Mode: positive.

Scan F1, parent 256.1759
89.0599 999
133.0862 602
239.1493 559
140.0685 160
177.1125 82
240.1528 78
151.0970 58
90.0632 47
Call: [M+NH4]+ of C10H22O6, probably pentaethylene glycol, OCCOCCOCCOCCOCCO. Class: Organooxygen compounds. Estimated probability 0.81. RT = 0.9 min.
Annotated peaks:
- 89.0599: C4H9O2+ (*CCOCCO)
- 133.0862: C6H13O3+ (*CCOCCOCCO)
- 151.0970: C6H15O4+ (*OCCOCCOCCO)
- 177.1125: C8H17O4+ (*CCOCCOCCOCCO)
- 239.1493: C10H23O6+ (loss of NH3)
Candidates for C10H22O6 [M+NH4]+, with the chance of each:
- pentaethylene glycol, OCCOCCOCCOCCOCCO (0.81)
- none of these (0.19)

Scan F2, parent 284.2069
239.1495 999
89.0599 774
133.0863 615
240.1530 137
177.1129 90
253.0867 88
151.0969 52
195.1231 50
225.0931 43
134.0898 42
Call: Tentatively 3,6,9,12,15-Pentaoxaheptadecan-1-ol, CCOCCOCCOCCOCCOCCO (C12H26O6, [M+NH4]+). Class: Organooxygen compounds. Estimated probability 0.54. RT = 0.9 min.
Annotated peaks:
- 89.0599: C4H9O2+ (loss of C8H21NO4)
- 133.0863: C6H13O3+ (loss of C6H17NO3)
- 151.0969: C6H15O4+ (loss of C6H15NO2)
- 195.1231: C8H19O5+ (loss of C4H11NO)
- 239.1495: C10H23O6+ (loss of C2H7N)
Candidates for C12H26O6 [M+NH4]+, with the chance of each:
- 3,6,9,12,15-Pentaoxaheptadecan-1-ol, CCOCCOCCOCCOCCOCCO (0.54)
- none of these (0.46)

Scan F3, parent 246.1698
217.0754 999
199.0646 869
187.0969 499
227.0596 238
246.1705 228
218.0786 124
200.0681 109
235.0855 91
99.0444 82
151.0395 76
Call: Likely formula C12H24NO4 ([M]+, ion C12H24NO4+). Some main peaks are unassigned, so the spectrum may be mixed. RT = 0.9 min

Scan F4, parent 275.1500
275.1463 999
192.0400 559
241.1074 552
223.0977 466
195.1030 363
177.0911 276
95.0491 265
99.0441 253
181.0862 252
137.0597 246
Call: No confident match or formula. RT = 0.9 min

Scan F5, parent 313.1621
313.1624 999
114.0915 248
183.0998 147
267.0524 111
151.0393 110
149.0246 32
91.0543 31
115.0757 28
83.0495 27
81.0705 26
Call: Likely formula C14H26O6 ([M+Na]+, ion C14H26NaO6+). This scan alone may not settle the call. Estimated probability 0.88. RT = 1.0 min.
Annotated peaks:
- 81.0705: C6H9+
- 83.0495: C5H7O+
- 91.0543: C7H7+
- 115.0757: C6H11O2+ (loss of C8H15NaO4)
- 151.0393: C8H7O3+ (loss of C6H19NaO3)
- 183.0998: C8H16NaO3+ (loss of C6H10O3)
- 313.1624: precursor

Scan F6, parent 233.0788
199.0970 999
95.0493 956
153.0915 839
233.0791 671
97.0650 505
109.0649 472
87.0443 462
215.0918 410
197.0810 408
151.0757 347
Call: Ion formula probably C11H14NaO4+. This scan alone may not settle the call. Estimated probability 0.87. RT = 0.9 min.
Annotated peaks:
- 87.0443: C4H7O2+ (loss of C7H7NaO2)
- 95.0493: C6H7O+ (loss of C5H7NaO3)
- 97.0650: C6H9O+ (loss of C5H5NaO3)
- 109.0649: C7H9O+ (loss of C4H5NaO3)
- 151.0757: C9H11O2+ (loss of C2H3NaO2)
- 153.0915: C9H13O2+ (loss of C2HNaO2)
- 197.0810: C10H13O4+ (loss of CHNa)
- 233.0791: precursor

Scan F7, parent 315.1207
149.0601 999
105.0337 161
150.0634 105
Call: [M+H]+ of C18H18O5, probably Diethylene glycol dibenzoate, O=C(OCCOCCOC(=O)c1ccccc1)c1ccccc1. Estimated probability 0.84. RT = 1.0 min.
Annotated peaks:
- 105.0337: C7H5O+ benzoyl
- 149.0601: C9H9O2+ (*CCOC(=O)c1ccccc1)
Candidates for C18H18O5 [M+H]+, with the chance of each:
- Diethylene glycol dibenzoate, O=C(OCCOCCOC(=O)c1ccccc1)c1ccccc1 (0.84)
- none of these (0.16)

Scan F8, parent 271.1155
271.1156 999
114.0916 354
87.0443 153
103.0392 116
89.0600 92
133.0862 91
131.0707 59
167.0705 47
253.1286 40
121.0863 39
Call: Likely formula C11H20O6 ([M+Na]+, ion C11H20NaO6+). This scan alone may not settle the call. Estimated probability 0.77. RT = 1.0 min.
Annotated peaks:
- 87.0443: C4H7O2+ (loss of C7H13NaO4)
- 89.0600: C4H9O2+ (loss of C7H11NaO4)
- 103.0392: C4H7O3+ (loss of C7H13NaO3)
- 131.0707: C6H11O3+ (loss of C5H9NaO3)
- 133.0862: C6H13O3+ (loss of C5H7NaO3)
- 167.0705: C9H11O3+ (loss of C2H9NaO3)
- 271.1156: precursor

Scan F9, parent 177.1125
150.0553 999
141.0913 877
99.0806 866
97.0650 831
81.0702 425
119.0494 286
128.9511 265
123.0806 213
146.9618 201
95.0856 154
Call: Likely formula C8H16O4 ([M+H]+, ion C8H17O4+). Estimated probability 0.98. RT = 1.0 min.
Annotated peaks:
- 81.0702: C6H9+ (loss of C2H8O4)
- 95.0856: C7H11+ (loss of CH6O4)
- 97.0650: C6H9O+ (loss of C2H8O3)
- 99.0806: C6H11O+ (loss of C2H6O3)
- 141.0913: C8H13O2+ (loss of 2 H2O)

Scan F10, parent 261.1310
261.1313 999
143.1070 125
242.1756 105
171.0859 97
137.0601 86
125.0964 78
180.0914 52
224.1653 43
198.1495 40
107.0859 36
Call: The ion is C10H22NaO6+. Another ion of the same compound would help confirm this. RT = 0.9 min

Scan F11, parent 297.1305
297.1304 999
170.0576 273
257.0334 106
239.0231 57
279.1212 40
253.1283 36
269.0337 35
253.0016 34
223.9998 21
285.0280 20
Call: Ion formula probably C13H22NaO6+. Another ion of the same compound would help confirm this. Estimated probability 0.61. RT = 0.9 min.
Annotated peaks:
- 170.0576: C8H10O4+•
- 279.1212: C13H20NaO5+ (loss of H2O)
- 297.1304: precursor

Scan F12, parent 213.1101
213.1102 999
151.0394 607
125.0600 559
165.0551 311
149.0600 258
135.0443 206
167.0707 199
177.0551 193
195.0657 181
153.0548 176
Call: Ion formula probably C9H18NaO4+. This spectrum alone may not be enough to confirm it. RT = 0.9 min

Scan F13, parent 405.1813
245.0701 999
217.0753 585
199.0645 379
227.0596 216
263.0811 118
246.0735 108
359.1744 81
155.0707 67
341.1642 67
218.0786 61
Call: Candidate ion formulas, none certain: C16H29N4O6S+ (score 0.17, explains 98%). RT = 0.9 min

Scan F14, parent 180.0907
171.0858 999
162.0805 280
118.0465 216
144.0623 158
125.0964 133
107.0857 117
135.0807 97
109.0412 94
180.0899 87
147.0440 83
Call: Precursor loses H2O to 162.0805. Fragments with one fitting formula: 107.0857 C8H11+. RT = 0.9 min

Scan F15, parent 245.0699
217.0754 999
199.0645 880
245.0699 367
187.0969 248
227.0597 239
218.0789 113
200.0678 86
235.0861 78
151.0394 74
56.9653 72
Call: Reads as metal adduct ion. Estimated probability 0.85. RT = 0.9 min

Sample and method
Source: Homo sapiens
Instrument: Q Exactive
Sample: method: C18 reverse phase, positive ESI, Q Exactive; time: day 2; extract: ethanol-water (9:1); material: arm skin swab
Keywords: SEED, untargeted metabolomics, fecal
Accession: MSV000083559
